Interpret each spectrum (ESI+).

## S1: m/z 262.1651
strong (>30%): 132.102 [C6H14NO2+] 262.165 [C12H24NO5+ precursor]
medium (5-30%): 85.028 [C4H5O2+] 86.096 [C5H12N+] 203.054 84.046 [C4H6NO+] 130.051 [C5H8NO3+] 133.104 145.057 130.086 [C6H12NO2+]
Interpretation: Tentative composition C12H24NO5+. Likely class: Carboxylic acids and derivatives. (p = 0.58). RT = 0.5 min

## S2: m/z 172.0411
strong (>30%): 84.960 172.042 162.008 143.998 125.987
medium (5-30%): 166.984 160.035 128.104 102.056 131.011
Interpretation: Composition C5H11NNaO2S+; not identified further. Another ion of the same compound would help confirm this. RT = 0.5 min

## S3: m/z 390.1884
strong (>30%): 132.102 [C6H14NO2+] 259.093 [C10H15N2O6+]
medium (5-30%): 132.072 86.096 [C5H12N+] 388.233 241.081 [C10H13N2O5+] 315.042 353.099 133.099 147.074
Interpretation: Likely formula C16H27N3O8 ([M+H]+, ion C16H28N3O8+). This scan alone may not settle the call. (p = 0.91). RT = 0.5 min

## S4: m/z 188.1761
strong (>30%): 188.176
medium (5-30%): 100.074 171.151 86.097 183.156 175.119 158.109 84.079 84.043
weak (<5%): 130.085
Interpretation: Tentative composition C9H22N3O+. This scan alone may not settle the call. RT = 0.5 min

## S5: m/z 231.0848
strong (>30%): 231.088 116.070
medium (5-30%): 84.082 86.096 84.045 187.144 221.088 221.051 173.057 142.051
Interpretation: Low-mass fragments fit 84.082 C5H10N+, 84.045 C4H6NO+. Commonly read as 84.082 (lysine or pipecolate immonium), 84.045 (glutamate or glutamine fragment), though other structures fit. Formula: undetermined. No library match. RT = 0.5 min

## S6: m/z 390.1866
strong (>30%): 132.102 [C6H14NO2+] 259.093 [C10H15N2O6+] 86.096 [C5H12N+]
medium (5-30%): 130.049 [C5H8NO3+] 213.080 258.102 133.107 241.085 [C15H13O3+] 225.043 250.072
Interpretation: Likely formula C16H27N3O8 ([M+H]+, ion C16H28N3O8+). This scan alone may not settle the call. (p = 0.91). RT = 0.5 min

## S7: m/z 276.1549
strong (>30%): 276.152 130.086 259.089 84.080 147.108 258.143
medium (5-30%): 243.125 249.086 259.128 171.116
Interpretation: Tentative composition C11H22N3O5+. RT = 0.5 min

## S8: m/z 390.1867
strong (>30%): 132.101 [C6H14NO2+] 86.096 [C5H12N+]
medium (5-30%): 259.093 [C10H15N2O6+] 148.063 84.045 [C4H6NO+] 203.103 [C8H15N2O4+] 276.155 [C11H22N3O5+] 213.092 [C14H13O2+] 132.077 [C4H10N3O2+] 217.111
Interpretation: Likely formula C16H27N3O8 ([M+H]+, ion C16H28N3O8+). This scan alone may not settle the call. (p = 0.91). RT = 0.5 min

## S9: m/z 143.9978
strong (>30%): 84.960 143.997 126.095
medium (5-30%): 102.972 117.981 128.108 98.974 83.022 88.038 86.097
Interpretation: Tentative composition C3H8Cl2NO+. Another ion of the same compound would help confirm this. RT = 0.6 min

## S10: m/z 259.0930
strong (>30%): 259.094 [C10H15N2O6+ precursor] 241.081 [C10H13N2O5+ loss of H2O] 84.044 [C4H6NO+] 148.059 [C5H10NO4+]
medium (5-30%): 130.048 [C5H8NO3+] 129.100 218.086 130.087 [C6H12NO2+] 102.057 187.110
Interpretation: Likely formula C10H14N2O6 ([M+H]+, ion C10H15N2O6+). Likely class: Carboxylic acids and derivatives. (p = 0.74). RT = 0.6 min.
Possible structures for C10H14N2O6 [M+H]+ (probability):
O=C(O)CCC1N=C(O)C(CCC(=O)O)N=C1O 0.38
PyroGlu-Glu, O=C(O)CCC(NC(=O)C1CCC(=O)N1)C(=O)O 0.10
none of these 0.52

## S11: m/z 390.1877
strong (>30%): 132.102 [C6H14NO2+] 86.096 [C5H12N+] 259.093 [C10H15N2O6+]
medium (5-30%): 133.103 241.079 260.063 147.079 209.100 388.179 147.112 [C6H15N2O2+]
Interpretation: Likely formula C16H27N3O8 ([M+H]+, ion C16H28N3O8+). This scan alone may not settle the call. (p = 0.91). RT = 0.6 min

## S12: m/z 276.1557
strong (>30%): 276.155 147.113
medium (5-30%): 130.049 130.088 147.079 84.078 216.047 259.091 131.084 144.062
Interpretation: Neutral losses: C5H7NO3 to 147.113. Low-mass fragments fit 130.088 C6H12NO2+. Formula: undetermined. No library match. RT = 0.6 min

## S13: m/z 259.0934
strong (>30%): 259.091 [C10H15N2O6+ precursor] 84.044 [C4H6NO+] 241.079 [C10H13N2O5+ loss of H2O] 148.061 [C5H10NO4+] 86.098 130.050 [C5H8NO3+]
medium (5-30%): 129.104 147.077 [C5H11N2O3+] 187.103 242.088
Interpretation: Tentative composition C10H15N2O6+. Likely class: Carboxylic acids and derivatives. (p = 0.71). RT = 0.6 min.
Possible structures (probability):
O=C(O)CCC1N=C(O)C(CCC(=O)O)N=C1O as [M+H]+ 0.20
.gamma.-Glutamyl-L-glutamic Acid, NC(CCC(=O)NC(CCC(=O)O)C(=O)O)C(=O)O as [M+H-H2O]+ 0.08
PyroGlu-Glu, O=C(O)CCC(NC(=O)C1CCC(=O)N1)C(=O)O as [M+H]+ 0.07
none of these 0.65

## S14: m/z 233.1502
strong (>30%): 86.096 [C5H12N+] 233.149 [C10H21N2O4+ precursor]
medium (5-30%): 129.100 132.103 [C6H14NO2+] 200.049 215.136 218.018 226.017 110.073 118.090
Interpretation: Likely formula C10H20N2O4 ([M+H]+, ion C10H21N2O4+). Likely class: Carboxylic acids and derivatives. (p = 0.84). RT = 0.6 min

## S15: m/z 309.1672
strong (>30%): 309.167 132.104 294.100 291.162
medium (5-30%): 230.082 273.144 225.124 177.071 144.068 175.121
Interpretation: Tentative composition C12H25N2O7+. This spectrum alone may not be enough to confirm it. RT = 0.6 min

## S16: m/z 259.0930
strong (>30%): 259.093 [C10H15N2O6+ precursor] 84.045 [C4H6NO+] 130.048
medium (5-30%): 148.060 [C5H10NO4+] 241.083 [C10H13N2O5+ loss of H2O] 86.098 [C5H12N+] 223.073 [C10H11N2O4+ loss of 2 H2O] 187.108 [C8H15N2O3+ loss of C2O3] 242.086 141.105
Interpretation: Tentative composition C10H15N2O6+. Likely class: Carboxylic acids and derivatives. (p = 0.84). RT = 0.6 min

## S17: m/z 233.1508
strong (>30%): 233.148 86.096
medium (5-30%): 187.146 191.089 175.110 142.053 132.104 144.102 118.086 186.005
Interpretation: Likely formula C10H20N2O4 ([M+H]+, ion C10H21N2O4+). RT = 0.6 min

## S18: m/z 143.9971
strong (>30%): 84.960 [CH3Cl2+ loss of C2H5NO]
medium (5-30%): 102.971 125.986 [C3H6Cl2N+ loss of H2O] 135.002 143.995 98.976 [C2H5Cl2+ loss of CH3NO] 85.023 129.035 116.067 126.944
Interpretation: Tentative composition C3H8Cl2NO+. Another ion of the same compound would help confirm this. (p = 0.74). RT = 0.6 min

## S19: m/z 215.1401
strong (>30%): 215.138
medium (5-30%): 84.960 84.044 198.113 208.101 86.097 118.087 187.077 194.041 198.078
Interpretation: Composition C10H19N2O3+; not identified further. This scan alone may not settle the call. RT = 0.6 min

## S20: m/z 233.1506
strong (>30%): 233.149 [C10H21N2O4+ precursor] 86.097 [C5H12N+]
medium (5-30%): 215.140 [C10H19N2O3+ loss of H2O] 118.084 187.148 191.087 140.001 120.064 [C4H10NO3+] 200.044 132.103 [C6H14NO2+]
Interpretation: Likely formula C10H20N2O4 ([M+H]+, ion C10H21N2O4+). Likely class: Carboxylic acids and derivatives. (p = 0.81). RT = 0.6 min

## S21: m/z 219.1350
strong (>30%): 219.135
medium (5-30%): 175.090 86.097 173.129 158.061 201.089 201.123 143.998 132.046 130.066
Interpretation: Composition C9H19N2O4+; not identified further. This scan alone may not settle the call. RT = 0.6 min

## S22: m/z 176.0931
strong (>30%): 176.093 [C7H14NO4+ precursor] 130.050 [C5H8NO3+ loss of C2H6O] 130.087 [C6H12NO2+ loss of CH2O2]
medium (5-30%): 84.045 [C4H6NO+ loss of C3H8O3] 159.075 116.071 [C5H10NO2+ loss of C2H4O2]
weak (<5%): 158.084 131.033 [C5H7O4+ loss of C2H7N] 131.001 84.081 [C5H10N+ loss of C2H4O4]
Interpretation: Likely Poly(gamma-ethyl L-glutamate), CCOC(=O)CCC(N)C(=O)O (C7H13NO4, [M+H]+). Likely class: Carboxylic acids and derivatives. (p = 0.72). RT = 0.6 min.
Possible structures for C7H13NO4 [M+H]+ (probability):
Poly(gamma-ethyl L-glutamate), CCOC(=O)CCC(N)C(=O)O 0.72
none of these 0.28

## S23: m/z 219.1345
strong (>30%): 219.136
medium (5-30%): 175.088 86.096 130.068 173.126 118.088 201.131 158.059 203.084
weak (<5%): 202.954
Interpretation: Tentative composition C9H19N2O4+. This scan alone may not settle the call. RT = 0.7 min

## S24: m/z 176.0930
strong (>30%): 176.093 [C7H14NO4+ precursor] 130.050 [C5H8NO3+ loss of C2H6O] 130.086 [C6H12NO2+ loss of CH2O2] 84.044 [C4H6NO+ loss of C3H8O3]
medium (5-30%): 116.069 [C5H10NO2+ loss of C2H4O2] 159.075 158.091
weak (<5%): 85.047 85.029 [C4H5O2+ loss of C3H9NO2] 120.080
Interpretation: Tentatively Poly(gamma-ethyl L-glutamate), CCOC(=O)CCC(N)C(=O)O (C7H13NO4, [M+H]+). Likely class: Carboxylic acids and derivatives. (p = 0.65). RT = 0.7 min.
Possible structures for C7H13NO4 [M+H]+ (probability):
Poly(gamma-ethyl L-glutamate), CCOC(=O)CCC(N)C(=O)O 0.65
none of these 0.35

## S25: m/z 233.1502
strong (>30%): 233.150 [C10H21N2O4+ precursor] 86.096 [C5H12N+]
medium (5-30%): 215.137 [C10H19N2O3+ loss of H2O] 118.087 [C5H12NO2+] 132.103 [C6H14NO2+] 187.139 175.110 188.152 222.086
weak (<5%): 201.126
Interpretation: Likely formula C10H20N2O4 ([M+H]+, ion C10H21N2O4+). Likely class: Carboxylic acids and derivatives. (p = 0.80). RT = 0.7 min

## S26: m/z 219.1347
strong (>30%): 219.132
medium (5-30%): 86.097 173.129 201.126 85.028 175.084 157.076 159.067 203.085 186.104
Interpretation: Composition C9H19N2O4+; not identified further. This scan alone may not settle the call. RT = 0.7 min

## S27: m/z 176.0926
strong (>30%): 176.093 [C7H14NO4+ precursor] 130.050 [C5H8NO3+ loss of C2H6O] 130.086 [C6H12NO2+ loss of CH2O2] 84.045 [C4H6NO+ loss of C3H8O3]
medium (5-30%): 159.077 116.069 [C5H10NO2+ loss of C2H4O2] 131.035 [C5H7O4+ loss of C2H7N]
weak (<5%): 158.090 129.100 104.071
Interpretation: Tentatively Poly(gamma-ethyl L-glutamate), CCOC(=O)CCC(N)C(=O)O (C7H13NO4, [M+H]+). Likely class: Carboxylic acids and derivatives. (p = 0.58). RT = 0.7 min.
Possible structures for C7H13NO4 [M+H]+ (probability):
Poly(gamma-ethyl L-glutamate), CCOC(=O)CCC(N)C(=O)O 0.58
2-(ethylamino)pentanedioic acid, CCNC(CCC(=O)O)C(=O)O 0.04
4-amino-5-ethoxy-5-oxopentanoic acid, CCOC(=O)C(N)CCC(=O)O 0.03
none of these 0.35

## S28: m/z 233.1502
strong (>30%): 233.151 [C10H21N2O4+ precursor] 86.098 [C5H12N+]
medium (5-30%): 132.103 [C6H14NO2+] 215.139 [C10H19N2O3+ loss of H2O] 118.085 [C5H12NO2+] 187.146 [C9H19N2O2+ loss of CH2O2] 120.069 158.009 116.072 [C5H10NO2+]
weak (<5%): 175.063
Interpretation: Likely formula C10H20N2O4 ([M+H]+, ion C10H21N2O4+). Likely class: Carboxylic acids and derivatives. (p = 0.77). RT = 0.7 min

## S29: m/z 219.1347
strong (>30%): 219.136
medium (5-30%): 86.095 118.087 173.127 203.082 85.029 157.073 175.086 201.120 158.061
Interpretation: Tentative composition C9H19N2O4+. RT = 0.7 min

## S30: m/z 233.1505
strong (>30%): 233.151 [C10H21N2O4+ precursor] 86.097 [C5H12N+]
medium (5-30%): 132.100 118.086 [C5H12NO2+] 120.063 187.143 [C9H19N2O2+ loss of CH2O2] 84.045 [C4H6NO+] 128.053 175.113 87.097
Interpretation: Likely formula C10H20N2O4 ([M+H]+, ion C10H21N2O4+). Likely class: Carboxylic acids and derivatives. (p = 0.87). RT = 0.7 min

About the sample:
Organism: Mus musculus
Acquired on: maXis
Study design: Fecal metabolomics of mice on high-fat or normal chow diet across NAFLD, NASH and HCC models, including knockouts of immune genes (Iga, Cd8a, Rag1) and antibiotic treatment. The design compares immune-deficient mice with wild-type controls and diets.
Treatment: high-fat diet
Antibiotics: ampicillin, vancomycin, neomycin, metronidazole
Time: 11 months
Genotype: Cd8a knockout
Health: NASH, obesity, HCC,CD8KO, ABX
Method: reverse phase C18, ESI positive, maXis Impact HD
Strain: C57Bl/6
Material: feces
Extract: ethanol-water (9:1)
Title: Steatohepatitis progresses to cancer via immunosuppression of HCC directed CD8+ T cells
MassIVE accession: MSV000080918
